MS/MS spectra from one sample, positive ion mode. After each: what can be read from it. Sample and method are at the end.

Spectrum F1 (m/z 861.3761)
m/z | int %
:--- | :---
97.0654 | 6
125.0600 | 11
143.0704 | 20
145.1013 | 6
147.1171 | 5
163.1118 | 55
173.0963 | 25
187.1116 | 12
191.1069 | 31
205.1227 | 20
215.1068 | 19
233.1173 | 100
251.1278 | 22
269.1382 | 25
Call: Tentative composition C40H61O20+. Retention 4.8 min.
Ranked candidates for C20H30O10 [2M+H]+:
- CC(C=CC(=O)O)=CC=CCC(OC1OC(CO)C(O)C(O)C1O)C(C)CC(=O)O (0.16)
- not listed (0.84)
Assigned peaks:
- 97.0654 C6H9O+
- 125.0600 C7H9O2+
- 143.0704 C7H11O3+
- 145.1013 C11H13+
- 147.1171 C11H15+
- 163.1118 C11H15O+
- 173.0963 C12H13O+
- 187.1116 C13H15O+
- 191.1069 C12H15O2+
- 205.1227 C13H17O2+
- 215.1068 C14H15O2+
- 233.1173 C14H17O3+
- 251.1278 C14H19O4+
- 269.1382 C14H21O5+

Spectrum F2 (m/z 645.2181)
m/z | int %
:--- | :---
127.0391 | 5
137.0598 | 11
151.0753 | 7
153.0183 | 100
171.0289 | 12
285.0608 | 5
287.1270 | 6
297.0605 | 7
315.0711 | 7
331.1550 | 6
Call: Tentative composition C32H37O14+. Retention 4.7 min.
Assigned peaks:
- 137.0598 C8H9O2+
- 151.0753 C9H11O2+
- 153.0183 C7H5O4+
- 171.0289 C7H7O5+
- 285.0608 C12H13O8+
- 287.1270 C17H19O4+
- 297.0605 C13H13O8+
- 315.0711 C13H15O9+
- 331.1550 C19H23O5+

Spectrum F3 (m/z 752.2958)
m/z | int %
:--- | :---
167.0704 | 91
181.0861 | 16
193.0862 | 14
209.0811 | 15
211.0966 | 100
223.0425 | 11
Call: Tentative composition C36H50NO14S+. Retention 4.9 min.
Assigned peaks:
- 167.0704 C9H11O3+
- 181.0861 C10H13O3+
- 193.0862 C11H13O3+
- 209.0811 C11H13O4+
- 211.0966 C11H15O4+
- 223.0425 C11H11O3S+

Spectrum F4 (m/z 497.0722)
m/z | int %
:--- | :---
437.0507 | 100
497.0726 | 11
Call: Tentative composition C24H17O12+. Retention 4.9 min.
Assigned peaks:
- 437.0507 C22H13O10+ loss of C2H4O2
- 497.0726 precursor

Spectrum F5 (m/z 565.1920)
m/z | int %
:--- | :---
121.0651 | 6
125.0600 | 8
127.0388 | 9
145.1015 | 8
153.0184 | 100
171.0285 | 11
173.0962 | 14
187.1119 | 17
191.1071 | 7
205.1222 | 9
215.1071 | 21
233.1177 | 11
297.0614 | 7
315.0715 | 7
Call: Tentative composition C27H33O13+. Retention 4.9 min.
Assigned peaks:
- 121.0651 C8H9O+
- 125.0600 C7H9O2+
- 145.1015 C11H13+
- 153.0184 C7H5O4+
- 171.0285 C7H7O5+
- 173.0962 C12H13O+
- 187.1119 C13H15O+
- 191.1071 C12H15O2+
- 205.1222 C13H17O2+
- 215.1071 C14H15O2+
- 233.1177 C14H17O3+
- 297.0614 C13H13O8+
- 315.0715 C13H15O9+

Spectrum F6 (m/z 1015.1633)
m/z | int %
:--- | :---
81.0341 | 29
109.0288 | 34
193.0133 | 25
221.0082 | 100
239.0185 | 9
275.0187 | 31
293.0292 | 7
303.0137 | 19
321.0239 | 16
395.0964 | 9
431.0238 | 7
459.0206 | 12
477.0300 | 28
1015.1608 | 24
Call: Small ions: 109.0288 C6H5O2+, 81.0341 C5H5O+. Retention 4.8 min.

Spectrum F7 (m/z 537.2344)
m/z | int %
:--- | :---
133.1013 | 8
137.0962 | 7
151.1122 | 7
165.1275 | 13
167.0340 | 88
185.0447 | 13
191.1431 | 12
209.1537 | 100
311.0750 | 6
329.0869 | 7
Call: Likely formula C27H36O11 ([M+H]+, ion C27H37O11+). Retention 5.1 min.
Assigned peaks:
- 133.1013 C10H13+
- 137.0962 C9H13O+
- 151.1122 C10H15O+
- 165.1275 C11H17O+
- 167.0340 C8H7O4+
- 185.0447 C8H9O5+
- 191.1431 C13H19O+
- 209.1537 C13H21O2+
- 311.0750 C14H15O8+
- 329.0869 C14H17O9+

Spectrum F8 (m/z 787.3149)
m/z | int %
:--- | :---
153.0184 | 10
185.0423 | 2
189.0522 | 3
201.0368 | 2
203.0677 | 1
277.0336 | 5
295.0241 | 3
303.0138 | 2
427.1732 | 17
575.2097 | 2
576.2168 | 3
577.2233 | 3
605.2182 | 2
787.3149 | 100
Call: Tentative composition C38H52NaO16+. Retention 5.2 min.
Assigned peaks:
- 153.0184 C7H5O4+
- 185.0423 C6H10NaO5+
- 189.0522 C9H10NaO3+
- 201.0368 C6H10NaO6+
- 203.0677 C10H12NaO3+
- 427.1732 C22H28NaO7+
- 575.2097 C27H36NaO12+
- 576.2168 C27H37NaO12+•
- 577.2233 C27H38NaO12+
- 605.2182 C28H38NaO13+ loss of C10H14O3
- 787.3149 precursor

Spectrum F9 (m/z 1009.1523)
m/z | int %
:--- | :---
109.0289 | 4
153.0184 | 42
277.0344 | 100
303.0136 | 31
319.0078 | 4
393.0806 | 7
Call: Tentative composition C45H37O27+. Another ion of the same compound would help confirm this. Retention 5.2 min.
Assigned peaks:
- 109.0289 C6H5O2+
- 153.0184 C7H5O4+
- 277.0344 C13H9O7+
- 393.0806 C18H17O10+

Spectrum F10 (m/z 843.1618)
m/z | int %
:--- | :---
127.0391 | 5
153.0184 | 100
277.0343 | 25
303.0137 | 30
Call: Tentative composition C38H35O22+. Retention 4.6 min.
Assigned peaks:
- 153.0184 C7H5O4+
- 277.0343 C13H9O7+

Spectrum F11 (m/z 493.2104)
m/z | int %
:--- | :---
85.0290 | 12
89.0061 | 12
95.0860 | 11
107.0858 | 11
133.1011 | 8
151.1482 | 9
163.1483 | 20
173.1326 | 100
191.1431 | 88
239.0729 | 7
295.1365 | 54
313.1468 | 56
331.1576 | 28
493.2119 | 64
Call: Neutral losses: C6H10O5 to 331.1576, C6H12O6 to 313.1468. Candidate ion formulas, none certain: C22H37O10S+ (100% of fragment height). Assuming C22H37O10S+: fragment formulas: 331.1576 C16H27O5S+, 313.1468 C16H25O4S+, 295.1365 C16H23O3S+, 239.0729 C12H15O3S+, 191.1431 C13H19O+, 173.1326 C13H17+, 163.1483 C12H19+, 151.1482 C11H19+, 133.1011 C10H13+, 107.0858 C8H11+, 95.0860 C7H11+, 89.0061 C3H5OS+, 85.0290 C4H5O2+. Retention 4.3 min.

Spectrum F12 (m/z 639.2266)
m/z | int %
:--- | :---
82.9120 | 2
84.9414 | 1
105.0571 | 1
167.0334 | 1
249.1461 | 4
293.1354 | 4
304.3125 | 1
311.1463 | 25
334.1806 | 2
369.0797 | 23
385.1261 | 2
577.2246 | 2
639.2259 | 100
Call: Tentative composition C30H39O15+. A better scan would help confirm this. Retention 4.7 min.

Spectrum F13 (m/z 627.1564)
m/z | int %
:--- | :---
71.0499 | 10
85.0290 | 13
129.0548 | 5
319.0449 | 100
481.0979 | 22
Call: Tentatively CC1OC(Oc2c(-c3cc(O)c(O)c(O)c3)oc3cc(OC4OC(CO)C(O)C(O)C4O)cc(O)c3c2=O)C(O)C(O)C1O or a related isomer (C27H30O17, [M+H]+). Retention 4.4 min.
Assigned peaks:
- 71.0499 C4H7O+
- 85.0290 C4H5O2+
- 129.0548 C6H9O3+
- 319.0449 C15H11O8+
- 481.0979 C21H21O13+ loss of C6H10O4

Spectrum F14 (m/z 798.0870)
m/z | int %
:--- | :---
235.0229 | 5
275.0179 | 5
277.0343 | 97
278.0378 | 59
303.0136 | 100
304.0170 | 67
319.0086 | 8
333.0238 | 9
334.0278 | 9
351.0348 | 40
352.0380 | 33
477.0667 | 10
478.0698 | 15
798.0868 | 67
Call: Tentative composition C35H25O22+. Class: Tannins. What was isolated is the M+1 isotope of that ion. Retention 4.3 min.

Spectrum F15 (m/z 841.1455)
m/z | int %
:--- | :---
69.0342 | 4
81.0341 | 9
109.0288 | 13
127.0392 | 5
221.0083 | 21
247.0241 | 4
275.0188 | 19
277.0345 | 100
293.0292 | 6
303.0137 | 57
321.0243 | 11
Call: Tentative composition C38H33O22+. Retention 5.2 min.
Assigned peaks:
- 69.0342 C4H5O+
- 81.0341 C5H5O+
- 109.0288 C6H5O2+
- 247.0241 C12H7O6+
- 275.0188 C13H7O7+
- 277.0345 C13H9O7+
- 293.0292 C13H9O8+
- 321.0243 C14H9O9+

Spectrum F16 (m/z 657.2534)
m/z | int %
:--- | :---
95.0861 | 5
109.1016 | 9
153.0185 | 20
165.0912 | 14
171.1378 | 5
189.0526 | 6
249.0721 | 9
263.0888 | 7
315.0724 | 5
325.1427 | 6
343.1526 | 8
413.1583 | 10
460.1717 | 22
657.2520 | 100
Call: Tentative composition C32H42NaO13+. A better scan would help confirm this. Retention 5.1 min.
Assigned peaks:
- 95.0861 C7H11+
- 109.1016 C8H13+
- 153.0185 C7H5O4+
- 165.0912 C10H13O2+
- 171.1378 C10H19O2+
- 189.0526 C9H10NaO3+
- 263.0888 C12H16NaO5+
- 315.0724 C13H15O9+
- 657.2520 precursor

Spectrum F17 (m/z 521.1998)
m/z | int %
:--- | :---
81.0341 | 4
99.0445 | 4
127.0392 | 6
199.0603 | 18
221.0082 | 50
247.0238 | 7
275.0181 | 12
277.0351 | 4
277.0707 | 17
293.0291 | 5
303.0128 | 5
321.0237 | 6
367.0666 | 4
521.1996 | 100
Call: Tentative composition C26H33O11+. Another ion of the same compound would help confirm this. Retention 5.0 min.
Assigned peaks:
- 81.0341 C5H5O+
- 99.0445 C5H7O2+
- 199.0603 C9H11O5+
- 247.0238 C12H7O6+
- 275.0181 C13H7O7+
- 277.0351 C13H9O7+
- 277.0707 C14H13O6+
- 293.0291 C13H9O8+
- 321.0237 C14H9O9+
- 367.0666 C16H15O10+ loss of C10H18O
- 521.1996 precursor

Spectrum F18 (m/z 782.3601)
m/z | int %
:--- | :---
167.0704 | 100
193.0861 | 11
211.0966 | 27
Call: Tentative composition C38H56NO16+. Retention 5.2 min.
Assigned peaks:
- 167.0704 C9H11O3+
- 193.0861 C11H13O3+
- 211.0966 C11H15O4+

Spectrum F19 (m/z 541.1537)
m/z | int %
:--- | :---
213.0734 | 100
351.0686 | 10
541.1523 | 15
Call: Tentative composition C22H30NaO14+. Retention 5.0 min.
Assigned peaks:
- 213.0734 C8H14NaO5+
- 351.0686 C14H16NaO9+ loss of C8H14O5
- 541.1523 precursor

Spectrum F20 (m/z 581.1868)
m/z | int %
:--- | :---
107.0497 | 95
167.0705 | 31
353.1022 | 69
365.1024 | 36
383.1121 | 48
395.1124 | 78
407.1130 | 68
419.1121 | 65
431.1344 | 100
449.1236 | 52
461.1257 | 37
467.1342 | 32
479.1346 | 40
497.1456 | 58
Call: Likely formula C27H32O14 ([M+H]+, ion C27H33O14+). Retention 4.4 min.
Ranked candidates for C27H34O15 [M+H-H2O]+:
- Phloretin + C-Hex, C-Hex, O=C(CCc1ccc(O)cc1)c1c(O)c(C2OC(CO)C(O)C(O)C2O)c(O)c(C2OC(CO)C(O)C(O)C2O)c1O (0.10)
- not listed (0.90)
Assigned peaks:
- 107.0497 C7H7O+
- 167.0705 C9H11O3+
- 353.1022 C20H17O6+
- 383.1121 C21H19O7+ loss of C6H14O7
- 419.1121 C24H19O7+ loss of C3H14O7
- 431.1344 C22H23O9+ loss of C5H10O5
- 449.1236 C25H21O8+ loss of C2H12O6
- 461.1257 C26H21O8+ loss of CH12O6
- 467.1342 C25H23O9+ loss of C2H10O5
- 479.1346 C26H23O9+ loss of CH10O5
- 497.1456 C26H25O10+ loss of CH8O4

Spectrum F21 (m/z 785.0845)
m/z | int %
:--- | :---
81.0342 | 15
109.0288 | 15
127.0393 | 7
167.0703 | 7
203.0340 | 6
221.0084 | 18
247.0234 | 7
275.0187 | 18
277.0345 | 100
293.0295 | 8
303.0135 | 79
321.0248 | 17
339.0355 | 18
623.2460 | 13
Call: Likely formula C34H24O22 ([M+H]+, ion C34H25O22+). Retention 5.1 min.
Ranked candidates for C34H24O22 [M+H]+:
- Pedunculagin, O=C1OCC2OC(O)C3OC(=O)c4cc(O)c(O)c(O)c4-c4c(cc(O)c(O)c4O)C(=O)OC3C2OC(=O)c2cc(O)c(O)c(O)c2-c2c1cc(O)c(O)c2O (0.30)
- not listed (0.70)
Assigned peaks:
- 81.0342 C5H5O+
- 109.0288 C6H5O2+
- 167.0703 C9H11O3+
- 203.0340 C11H7O4+
- 247.0234 C12H7O6+
- 275.0187 C13H7O7+
- 277.0345 C13H9O7+
- 293.0295 C13H9O8+
- 321.0248 C14H9O9+
- 339.0355 C14H11O10+

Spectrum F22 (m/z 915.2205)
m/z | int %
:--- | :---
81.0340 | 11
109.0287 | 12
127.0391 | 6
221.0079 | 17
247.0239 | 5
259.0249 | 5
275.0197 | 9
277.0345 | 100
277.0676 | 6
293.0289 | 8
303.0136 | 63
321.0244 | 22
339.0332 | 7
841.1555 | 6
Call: Tentative composition C40H44NaO23+. Another ion of the same compound would help confirm this. Retention 4.7 min.
Assigned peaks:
- 81.0340 C5H5O+
- 109.0287 C6H5O2+
- 247.0239 C12H7O6+
- 259.0249 C13H7O6+
- 275.0197 C13H7O7+
- 277.0345 C13H9O7+
- 277.0676 C12H14NaO6+
- 293.0289 C13H9O8+
- 321.0244 C14H9O9+
- 339.0332 C12H12NaO10+

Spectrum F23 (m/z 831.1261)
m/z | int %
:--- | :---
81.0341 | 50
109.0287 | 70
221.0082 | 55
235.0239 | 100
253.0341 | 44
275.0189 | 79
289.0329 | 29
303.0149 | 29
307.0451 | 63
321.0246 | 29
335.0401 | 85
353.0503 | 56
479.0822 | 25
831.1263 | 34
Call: Tentative composition C36H31O23+. Retention 4.5 min.
Assigned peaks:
- 81.0341 C5H5O+
- 109.0287 C6H5O2+
- 235.0239 C11H7O6+
- 253.0341 C11H9O7+
- 275.0189 C13H7O7+
- 307.0451 C14H11O8+
- 321.0246 C14H9O9+
- 335.0401 C15H11O9+
- 353.0503 C15H13O10+
- 479.0822 C21H19O13+
- 831.1263 precursor

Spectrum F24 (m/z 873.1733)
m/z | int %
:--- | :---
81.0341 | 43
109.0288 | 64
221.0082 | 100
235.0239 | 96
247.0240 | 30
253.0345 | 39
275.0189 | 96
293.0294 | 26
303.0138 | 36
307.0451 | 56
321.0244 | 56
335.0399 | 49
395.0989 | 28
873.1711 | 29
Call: Small ions: 109.0288 C6H5O2+, 81.0341 C5H5O+. Retention 5.0 min.

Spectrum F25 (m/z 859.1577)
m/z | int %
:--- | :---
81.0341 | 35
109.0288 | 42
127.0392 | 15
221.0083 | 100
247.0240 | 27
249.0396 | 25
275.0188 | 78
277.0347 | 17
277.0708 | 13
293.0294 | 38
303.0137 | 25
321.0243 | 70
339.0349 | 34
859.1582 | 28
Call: Tentative composition C38H35O23+. Retention 4.8 min.
Assigned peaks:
- 81.0341 C5H5O+
- 109.0288 C6H5O2+
- 247.0240 C12H7O6+
- 249.0396 C12H9O6+
- 275.0188 C13H7O7+
- 277.0347 C13H9O7+
- 277.0708 C14H13O6+
- 293.0294 C13H9O8+
- 321.0243 C14H9O9+
- 339.0349 C14H11O10+
- 859.1582 precursor

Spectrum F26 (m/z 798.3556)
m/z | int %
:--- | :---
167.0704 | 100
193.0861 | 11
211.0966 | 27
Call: Likely formula C38H52O17 ([M+NH4]+, ion C38H56NO17+). Class: Lignan glycosides. Retention 5.1 min.
Assigned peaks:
- 167.0704 C9H11O3+
- 193.0861 C11H13O3+
- 211.0966 C11H15O4+

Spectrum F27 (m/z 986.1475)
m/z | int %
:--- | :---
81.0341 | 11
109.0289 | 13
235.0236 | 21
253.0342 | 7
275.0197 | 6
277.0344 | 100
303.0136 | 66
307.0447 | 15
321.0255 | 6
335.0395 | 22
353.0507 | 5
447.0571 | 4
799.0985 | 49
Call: Tentatively COC(=O)CC1C(=O)OC2C3COC(=O)c4cc(O)c(O)c(O)c4-c4c(cc(O)c(O)c4O)C(=O)OC2C(OC(=O)c2cc(O)c(O)c4c2C1C(O)C(=O)O4)C(OC(=O)c1cc(O)c(O)c(O)c1)O3 or a related isomer (C42H32O27, [M+NH4]+). Retention 4.3 min.
Ranked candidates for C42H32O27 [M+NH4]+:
- COC(=O)CC1C(=O)OC2C3COC(=O)c4cc(O)c(O)c(O)c4-c4c(cc(O)c(O)c4O)C(=O)OC2C(OC(=O)c2cc(O)c(O)c4c2C1C(O)C(=O)O4)C(OC(=O)c1cc(O)c(O)c(O)c1)O3 (0.32)
- C=C1OC(C(=O)O)C(C(=CC(=O)O)C(=O)OC2C3COC(=O)c4cc(O)c(O)c(O)c4-c4c(cc(O)c(O)c4O)C(=O)OC2C(O)C(OC(=O)c2cc(O)c(O)c(O)c2)O3)c2c1cc(O)c(O)c2O (0.06)
- O=COCC1C(=O)OC2C3COC(=O)c4cc(O)c(O)c(O)c4-c4c(cc(O)c(O)c4O)C(=O)COC2C(OC(=O)c2cc(O)c(O)c4c2C1C(O)C(=O)O4)C(OC(=O)c1cc(O)c(O)c(O)c1)O3 (0.04)
- not listed (0.58)
Assigned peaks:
- 81.0341 C5H5O+
- 109.0289 C6H5O2+
- 235.0236 C11H7O6+
- 253.0342 C11H9O7+
- 275.0197 C13H7O7+
- 277.0344 C13H9O7+
- 307.0447 C14H11O8+
- 321.0255 C14H9O9+
- 335.0395 C15H11O9+
- 353.0507 C15H13O10+
- 447.0571 C20H15O12+
- 799.0985 C35H27O22+ loss of C7H9NO5

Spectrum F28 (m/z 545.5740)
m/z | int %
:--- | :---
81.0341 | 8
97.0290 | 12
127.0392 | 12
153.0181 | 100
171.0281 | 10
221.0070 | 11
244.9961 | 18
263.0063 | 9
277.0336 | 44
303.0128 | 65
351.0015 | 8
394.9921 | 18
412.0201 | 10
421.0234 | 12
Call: Small ions: 97.0290 C5H5O2+, 81.0341 C5H5O+. Retention 5.2 min.

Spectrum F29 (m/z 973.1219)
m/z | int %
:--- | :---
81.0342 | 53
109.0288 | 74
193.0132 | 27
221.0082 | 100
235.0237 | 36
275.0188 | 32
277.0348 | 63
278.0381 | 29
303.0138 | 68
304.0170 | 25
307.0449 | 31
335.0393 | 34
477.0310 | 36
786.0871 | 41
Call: Likely formula C41H32O28 ([M+H]+, ion C41H33O28+). Class: Tannins. Retention 4.2 min.
Assigned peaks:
- 81.0342 C5H5O+
- 109.0288 C6H5O2+
- 193.0132 C9H5O5+
- 235.0237 C11H7O6+
- 275.0188 C13H7O7+
- 277.0348 C13H9O7+
- 307.0449 C14H11O8+
- 335.0393 C15H11O9+
- 477.0310 C20H13O14+

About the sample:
Sample origin: Carpinus betulus
Instrument: Orbitrap Fusion
Study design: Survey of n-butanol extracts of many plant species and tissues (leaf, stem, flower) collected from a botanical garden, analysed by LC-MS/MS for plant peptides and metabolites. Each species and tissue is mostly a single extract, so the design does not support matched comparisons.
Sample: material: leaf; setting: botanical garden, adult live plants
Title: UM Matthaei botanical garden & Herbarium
Keywords: Plant peptides
